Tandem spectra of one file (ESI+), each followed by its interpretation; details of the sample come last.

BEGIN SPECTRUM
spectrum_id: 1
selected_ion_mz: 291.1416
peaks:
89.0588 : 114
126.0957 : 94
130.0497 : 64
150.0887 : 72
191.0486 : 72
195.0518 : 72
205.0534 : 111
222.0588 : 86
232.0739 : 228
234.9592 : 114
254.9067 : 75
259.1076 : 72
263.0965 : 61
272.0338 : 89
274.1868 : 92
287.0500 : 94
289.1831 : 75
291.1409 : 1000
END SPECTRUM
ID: Low-mass fragments fit 130.0497 C5H8NO3+, 89.0588 C4H9O2+. Possible markers: 89.0588 (polyethylene glycol unit). Formula: undetermined. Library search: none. Retention 2.0 min.

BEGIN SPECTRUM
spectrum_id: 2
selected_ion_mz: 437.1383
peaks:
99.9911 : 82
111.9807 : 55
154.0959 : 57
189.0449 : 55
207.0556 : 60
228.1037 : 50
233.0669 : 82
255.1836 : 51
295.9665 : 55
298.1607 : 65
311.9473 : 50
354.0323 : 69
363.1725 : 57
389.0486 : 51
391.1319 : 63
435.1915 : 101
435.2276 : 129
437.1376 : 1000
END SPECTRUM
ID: Precursor loses CH2O2 to 391.1319. Formula: undetermined. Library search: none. Retention 2.5 min.

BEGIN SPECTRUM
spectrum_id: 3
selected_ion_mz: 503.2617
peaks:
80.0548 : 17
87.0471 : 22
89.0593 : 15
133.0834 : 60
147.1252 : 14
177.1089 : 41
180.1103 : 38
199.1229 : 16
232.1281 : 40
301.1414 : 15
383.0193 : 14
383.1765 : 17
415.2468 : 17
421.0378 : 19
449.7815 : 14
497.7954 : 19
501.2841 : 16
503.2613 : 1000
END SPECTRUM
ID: Tentative composition C26H40NaO8+. This scan alone may not settle the call. Retention 3.6 min.

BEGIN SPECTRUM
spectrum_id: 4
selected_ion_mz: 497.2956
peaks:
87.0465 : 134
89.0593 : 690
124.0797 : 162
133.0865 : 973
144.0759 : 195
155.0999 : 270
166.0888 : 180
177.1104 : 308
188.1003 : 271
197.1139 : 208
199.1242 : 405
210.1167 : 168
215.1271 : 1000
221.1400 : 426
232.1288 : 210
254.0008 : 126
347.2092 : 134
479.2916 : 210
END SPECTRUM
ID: Likely formula C23H44O11 ([M+H]+, ion C23H45O11+). This scan alone may not settle the call. Confidence 0.70. Retention 3.7 min.
Candidates for C23H44O11 [M+H]+, with the chance of each: C#CCOCCOCCOCCOCCOCCOCCOCCOCCOCCOCCO, p=0.16; not listed, p=0.84
Peaks: 89.0593: C4H9O2+; 133.0865: C6H13O3+; 177.1104: C8H17O4+; 215.1271: C11H19O4+

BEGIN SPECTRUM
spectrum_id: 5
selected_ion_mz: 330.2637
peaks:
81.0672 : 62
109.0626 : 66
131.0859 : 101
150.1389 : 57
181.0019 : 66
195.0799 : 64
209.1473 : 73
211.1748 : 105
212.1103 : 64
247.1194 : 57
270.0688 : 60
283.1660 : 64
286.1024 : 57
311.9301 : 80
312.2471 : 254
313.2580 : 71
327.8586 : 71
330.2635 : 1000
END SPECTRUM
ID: Composition C18H36NO4+; not identified further. Retention 4.0 min.

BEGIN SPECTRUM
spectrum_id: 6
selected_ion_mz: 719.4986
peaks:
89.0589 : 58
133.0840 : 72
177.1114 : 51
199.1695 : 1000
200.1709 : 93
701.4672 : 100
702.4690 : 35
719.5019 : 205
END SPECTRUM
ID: Likely formula C34H68O14 ([M+NH4]+, ion C34H72NO14+). What was isolated is the M+1 isotope of that ion. Confidence 0.82. Retention 5.6 min.

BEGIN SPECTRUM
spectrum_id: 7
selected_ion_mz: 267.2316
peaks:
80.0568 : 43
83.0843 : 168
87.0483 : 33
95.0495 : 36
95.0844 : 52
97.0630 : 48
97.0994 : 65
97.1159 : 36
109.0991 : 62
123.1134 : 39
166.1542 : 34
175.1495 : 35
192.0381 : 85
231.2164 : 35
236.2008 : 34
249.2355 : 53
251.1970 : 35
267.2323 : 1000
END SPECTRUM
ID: Likely formula C17H30O2 ([M+H]+, ion C17H31O2+). Retention 6.0 min.

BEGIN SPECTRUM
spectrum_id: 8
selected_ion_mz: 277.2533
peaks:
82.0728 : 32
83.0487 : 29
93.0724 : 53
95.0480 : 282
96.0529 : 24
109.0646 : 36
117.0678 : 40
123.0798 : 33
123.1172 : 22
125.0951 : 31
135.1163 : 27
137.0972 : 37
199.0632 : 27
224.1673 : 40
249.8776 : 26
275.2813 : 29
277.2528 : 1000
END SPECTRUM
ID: Likely formula C19H32O ([M+H]+, ion C19H33O+). Confidence 0.72. Retention 7.3 min.
Peaks: 83.0487: C5H7O+; 95.0480: C6H7O+; 109.0646: C7H9O+; 123.0798: C8H11O+; 123.1172: C9H15+; 125.0951: C8H13O+; 135.1163: C10H15+; 277.2528: C19H33O+ precursor

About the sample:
Source: Homo sapiens
Mass spectrometer: maXis
Study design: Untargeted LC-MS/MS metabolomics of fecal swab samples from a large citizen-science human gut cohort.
Material: feces
Extract: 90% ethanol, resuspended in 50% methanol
Clinical group: unhealthy (not otherwise specified)
Project: AmericanGut3K dataset
